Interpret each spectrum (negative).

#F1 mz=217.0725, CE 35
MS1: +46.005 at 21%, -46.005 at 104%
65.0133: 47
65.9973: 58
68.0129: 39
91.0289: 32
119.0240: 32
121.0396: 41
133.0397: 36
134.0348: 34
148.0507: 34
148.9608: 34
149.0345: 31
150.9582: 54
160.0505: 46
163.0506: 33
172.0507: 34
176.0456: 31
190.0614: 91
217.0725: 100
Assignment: Best ion formula, uncertain: C10H9N4O2-. May be an in-source fragment. RT = 1461 s

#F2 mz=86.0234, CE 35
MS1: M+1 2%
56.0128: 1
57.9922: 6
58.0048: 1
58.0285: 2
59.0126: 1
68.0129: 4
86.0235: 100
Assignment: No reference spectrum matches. No formula scored well. Neutral losses: H2O to 68.0129, HCN to 59.0126, CO to 58.0285, C2H4 to 57.9922. RT = 1461 s

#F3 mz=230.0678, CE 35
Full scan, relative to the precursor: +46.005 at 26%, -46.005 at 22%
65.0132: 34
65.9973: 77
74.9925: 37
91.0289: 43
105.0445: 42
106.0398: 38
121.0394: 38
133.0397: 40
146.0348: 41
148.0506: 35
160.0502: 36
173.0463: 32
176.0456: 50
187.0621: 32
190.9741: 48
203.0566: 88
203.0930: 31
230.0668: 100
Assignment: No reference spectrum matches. No formula scored well. Neutral losses: HCN to 203.0566, HNCO to 187.0621. Low-mass fragments fit 173.0463 C7H9O5-. RT = 1463 s

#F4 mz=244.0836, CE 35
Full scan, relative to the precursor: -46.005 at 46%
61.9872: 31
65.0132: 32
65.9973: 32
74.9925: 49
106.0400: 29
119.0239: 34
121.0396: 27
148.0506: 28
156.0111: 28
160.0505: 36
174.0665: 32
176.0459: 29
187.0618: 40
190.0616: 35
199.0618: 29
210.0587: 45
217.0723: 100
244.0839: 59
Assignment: Best ion formula, uncertain: C11H10N5O2-. A better scan would help confirm this. RT = 1463 s

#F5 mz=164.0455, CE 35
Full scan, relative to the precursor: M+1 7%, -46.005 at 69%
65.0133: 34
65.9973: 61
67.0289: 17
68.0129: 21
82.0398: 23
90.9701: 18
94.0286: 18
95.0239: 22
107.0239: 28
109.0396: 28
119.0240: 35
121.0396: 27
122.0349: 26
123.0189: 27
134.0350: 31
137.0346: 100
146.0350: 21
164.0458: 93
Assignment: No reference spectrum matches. No formula scored well. Neutral losses: HCN to 137.0346, CH2O to 134.0350, HNCO to 121.0396, CH3NO to 119.0240. RT = 1464 s

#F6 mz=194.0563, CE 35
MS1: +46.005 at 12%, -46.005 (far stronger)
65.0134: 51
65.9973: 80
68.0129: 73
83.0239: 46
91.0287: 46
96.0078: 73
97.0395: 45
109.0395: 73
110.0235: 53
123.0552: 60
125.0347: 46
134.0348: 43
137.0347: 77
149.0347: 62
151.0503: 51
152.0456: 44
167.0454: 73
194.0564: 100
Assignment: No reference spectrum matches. No formula scored well. Neutral losses: HCN to 167.0454, HNCO to 151.0503, CH3NO to 149.0347, C5H7NO3 to 65.0134. RT = 1464 s

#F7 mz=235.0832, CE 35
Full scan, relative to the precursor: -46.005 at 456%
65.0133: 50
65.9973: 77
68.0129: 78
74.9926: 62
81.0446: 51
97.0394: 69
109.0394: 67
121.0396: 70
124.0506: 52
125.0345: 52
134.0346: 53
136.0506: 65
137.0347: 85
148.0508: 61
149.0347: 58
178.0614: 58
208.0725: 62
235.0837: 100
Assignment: Best ion formula, uncertain: C10H11N4O3-. A better scan would help confirm this. RT = 1464 s

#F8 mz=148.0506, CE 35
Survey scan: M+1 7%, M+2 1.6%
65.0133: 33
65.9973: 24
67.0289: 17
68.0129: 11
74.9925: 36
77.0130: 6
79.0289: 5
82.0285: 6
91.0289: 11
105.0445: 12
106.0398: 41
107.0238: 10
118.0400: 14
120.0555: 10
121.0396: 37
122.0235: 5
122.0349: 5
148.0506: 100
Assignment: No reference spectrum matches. No formula scored well. Neutral losses: HCN to 121.0396, CH2O to 118.0400, C2H2O to 106.0398, HNCO to 105.0445. RT = 1466 s

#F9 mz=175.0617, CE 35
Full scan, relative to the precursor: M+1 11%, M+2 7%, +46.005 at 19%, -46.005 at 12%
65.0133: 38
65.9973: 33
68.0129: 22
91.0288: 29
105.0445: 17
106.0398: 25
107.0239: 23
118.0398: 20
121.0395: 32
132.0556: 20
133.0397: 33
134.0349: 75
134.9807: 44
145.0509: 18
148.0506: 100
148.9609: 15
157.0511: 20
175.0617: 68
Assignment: Best ion formula, uncertain: C7H11O5-. Some main peaks are unassigned, so the spectrum may be mixed. RT = 1466 s

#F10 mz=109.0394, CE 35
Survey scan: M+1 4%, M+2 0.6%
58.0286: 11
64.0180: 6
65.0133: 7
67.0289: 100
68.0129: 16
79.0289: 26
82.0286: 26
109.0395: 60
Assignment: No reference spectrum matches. No formula scored well. Neutral losses: HCN to 82.0286, CH2O to 79.0289, C2H2O to 67.0289. RT = 1467 s

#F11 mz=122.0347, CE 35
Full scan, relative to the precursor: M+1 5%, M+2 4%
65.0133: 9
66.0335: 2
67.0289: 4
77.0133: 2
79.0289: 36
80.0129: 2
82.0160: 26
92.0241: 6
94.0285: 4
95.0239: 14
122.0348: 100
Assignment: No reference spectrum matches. No formula scored well. Neutral losses: HCN to 95.0239, CH2O to 92.0241, HNCO to 79.0289. RT = 1467 s

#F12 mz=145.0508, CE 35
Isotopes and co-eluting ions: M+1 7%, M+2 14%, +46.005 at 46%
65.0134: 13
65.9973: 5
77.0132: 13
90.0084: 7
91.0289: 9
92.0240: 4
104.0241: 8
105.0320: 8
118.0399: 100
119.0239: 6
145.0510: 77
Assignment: Best ion formula, uncertain: C6H9O4-. Another ion of the same compound would help confirm this. Some main peaks are unassigned, so the spectrum may be mixed. RT = 1467 s

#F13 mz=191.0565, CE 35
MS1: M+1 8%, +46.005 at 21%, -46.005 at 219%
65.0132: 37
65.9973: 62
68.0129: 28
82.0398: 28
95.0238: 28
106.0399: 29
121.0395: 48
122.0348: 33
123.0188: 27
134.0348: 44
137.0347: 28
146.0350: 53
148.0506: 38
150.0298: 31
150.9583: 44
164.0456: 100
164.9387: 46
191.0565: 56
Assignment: Best ion formula, uncertain: C7H11O6-. A better scan would help confirm this. Some main peaks are unassigned, so the spectrum may be mixed. RT = 1467 s

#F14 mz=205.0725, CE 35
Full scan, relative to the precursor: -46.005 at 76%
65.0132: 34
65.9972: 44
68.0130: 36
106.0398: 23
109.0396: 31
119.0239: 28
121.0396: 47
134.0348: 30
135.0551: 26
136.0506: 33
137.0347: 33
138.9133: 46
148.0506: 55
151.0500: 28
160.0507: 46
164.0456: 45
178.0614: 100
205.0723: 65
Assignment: Best ion formula, uncertain: C9H9N4O2-. May be an in-source fragment. RT = 1468 s

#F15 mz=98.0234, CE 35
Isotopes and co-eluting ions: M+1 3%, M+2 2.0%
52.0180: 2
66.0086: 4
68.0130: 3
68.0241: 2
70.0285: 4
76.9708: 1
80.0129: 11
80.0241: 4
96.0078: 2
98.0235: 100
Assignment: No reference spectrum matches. No formula scored well. Neutral losses: H2O to 80.0129, CO to 70.0285, CH2O to 68.0130, CH2O2 to 52.0180. RT = 1469 s

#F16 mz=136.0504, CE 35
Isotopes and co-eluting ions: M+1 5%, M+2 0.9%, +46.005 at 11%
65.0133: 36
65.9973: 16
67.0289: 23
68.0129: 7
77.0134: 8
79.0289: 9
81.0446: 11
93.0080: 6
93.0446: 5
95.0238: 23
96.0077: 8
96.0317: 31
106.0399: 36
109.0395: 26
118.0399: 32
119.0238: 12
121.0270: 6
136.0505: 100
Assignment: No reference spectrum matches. No formula scored well. Neutral losses: NH3 to 119.0238, H2O to 118.0399, HCN to 109.0395, CH2O to 106.0399. RT = 1469 s

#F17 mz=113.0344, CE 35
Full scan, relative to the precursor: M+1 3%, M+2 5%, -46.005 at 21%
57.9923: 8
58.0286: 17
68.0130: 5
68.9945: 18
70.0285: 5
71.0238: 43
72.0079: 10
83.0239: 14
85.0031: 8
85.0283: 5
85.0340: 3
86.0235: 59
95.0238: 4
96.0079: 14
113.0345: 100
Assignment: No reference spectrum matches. No formula scored well. Neutral losses: NH3 to 96.0079, HCN to 86.0235, CH2O to 83.0239, C2H2O to 71.0238. RT = 1470 s

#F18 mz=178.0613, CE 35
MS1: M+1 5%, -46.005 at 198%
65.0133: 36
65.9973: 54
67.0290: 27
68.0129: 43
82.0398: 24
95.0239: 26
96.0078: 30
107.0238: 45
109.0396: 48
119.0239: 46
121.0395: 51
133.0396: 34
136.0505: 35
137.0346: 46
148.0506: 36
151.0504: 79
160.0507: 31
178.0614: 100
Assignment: Best ion formula, uncertain: C8H8N3O2-. The call may need more than this one scan. RT = 1470 s

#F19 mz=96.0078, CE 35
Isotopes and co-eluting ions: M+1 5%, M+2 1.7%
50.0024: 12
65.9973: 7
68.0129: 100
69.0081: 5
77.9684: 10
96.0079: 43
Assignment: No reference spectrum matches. No formula scored well. Neutral losses: CO to 68.0129, CH2O2 to 50.0024. RT = 1471 s

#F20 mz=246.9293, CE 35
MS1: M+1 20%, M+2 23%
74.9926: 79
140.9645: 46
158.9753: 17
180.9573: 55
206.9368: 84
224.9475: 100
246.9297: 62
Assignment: Likely inorganic or metal-containing ion. Confidence 0.80. RT = 1471 s

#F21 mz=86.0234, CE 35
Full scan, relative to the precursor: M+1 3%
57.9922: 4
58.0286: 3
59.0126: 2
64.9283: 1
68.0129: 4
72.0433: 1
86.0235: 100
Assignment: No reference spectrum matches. No formula scored well. Neutral losses: H2O to 68.0129, HCN to 59.0126, CO to 58.0286, C2H4 to 57.9922. RT = 1472 s

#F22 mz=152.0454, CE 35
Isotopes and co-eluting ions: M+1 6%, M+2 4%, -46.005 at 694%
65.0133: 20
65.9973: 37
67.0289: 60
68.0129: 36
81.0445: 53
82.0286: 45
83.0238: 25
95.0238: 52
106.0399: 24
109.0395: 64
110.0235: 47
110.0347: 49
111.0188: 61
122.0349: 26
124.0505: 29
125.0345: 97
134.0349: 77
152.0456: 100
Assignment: Best ion formula, uncertain: C6H6N3O2-. RT = 1472 s

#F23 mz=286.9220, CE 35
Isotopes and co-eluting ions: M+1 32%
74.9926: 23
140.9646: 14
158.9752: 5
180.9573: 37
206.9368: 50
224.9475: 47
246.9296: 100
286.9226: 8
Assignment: Likely inorganic or metal-containing ion. Confidence 0.80. RT = 1472 s

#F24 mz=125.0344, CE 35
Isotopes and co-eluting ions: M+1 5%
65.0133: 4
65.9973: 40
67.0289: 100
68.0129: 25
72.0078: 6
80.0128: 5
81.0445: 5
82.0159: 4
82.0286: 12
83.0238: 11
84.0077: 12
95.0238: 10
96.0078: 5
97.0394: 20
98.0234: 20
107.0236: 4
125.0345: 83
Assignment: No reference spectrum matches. No formula scored well. Neutral losses: HCN to 98.0234, CO to 97.0394, C2H2O to 83.0238, HNCO to 82.0286. RT = 1474 s

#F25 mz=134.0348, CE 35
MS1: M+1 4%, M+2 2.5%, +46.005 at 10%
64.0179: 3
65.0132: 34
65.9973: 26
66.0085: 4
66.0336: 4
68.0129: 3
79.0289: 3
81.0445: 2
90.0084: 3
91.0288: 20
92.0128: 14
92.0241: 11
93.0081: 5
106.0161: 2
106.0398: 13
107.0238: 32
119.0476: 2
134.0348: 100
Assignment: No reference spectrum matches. No formula scored well. Neutral losses: HCN to 107.0238, CO to 106.0398, C2H2O to 92.0241, HNCO to 91.0288. RT = 1474 s

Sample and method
Instrument: Q Exactive
Study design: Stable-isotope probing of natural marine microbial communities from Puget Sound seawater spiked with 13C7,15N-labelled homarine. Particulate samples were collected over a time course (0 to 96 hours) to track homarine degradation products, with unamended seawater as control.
Sample metadata: run type: blank; method: HILIC negative mode DDA
Data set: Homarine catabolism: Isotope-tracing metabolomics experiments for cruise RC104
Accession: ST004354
